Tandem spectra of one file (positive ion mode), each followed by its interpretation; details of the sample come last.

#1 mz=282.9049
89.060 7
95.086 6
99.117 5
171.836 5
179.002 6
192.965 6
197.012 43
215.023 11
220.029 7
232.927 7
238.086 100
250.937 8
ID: Unassigned. RT 2.7 min.

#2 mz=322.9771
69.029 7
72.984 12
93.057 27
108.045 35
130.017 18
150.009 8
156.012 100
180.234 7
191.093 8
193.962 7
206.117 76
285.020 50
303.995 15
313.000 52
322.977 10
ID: Best ion formula, uncertain: C10H9ClKN4O2S+. This ion alone may not settle the call. RT 2.4 min.

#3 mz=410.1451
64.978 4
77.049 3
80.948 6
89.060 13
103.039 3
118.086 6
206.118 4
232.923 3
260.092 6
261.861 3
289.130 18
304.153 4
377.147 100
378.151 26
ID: Ranked ion formulas (unconfirmed): C19H24NO9+ 0.55. If C19H24NO9+: peaks explained: 260.092 C14H14NO4+, 206.118 C12H16NO2+, 89.060 C4H9O2+. RT 2.8 min.

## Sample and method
Species: Mus musculus
Acquired on: Q Exactive
Preparation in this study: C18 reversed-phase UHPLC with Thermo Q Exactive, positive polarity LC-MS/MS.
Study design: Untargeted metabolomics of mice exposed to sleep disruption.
This injection: strain: C57BL/6N; method: C18 reversed-phase UHPLC, positive mode, Q Exactive; run type: standard; material: standard mix
Study: ONR MouseStudy
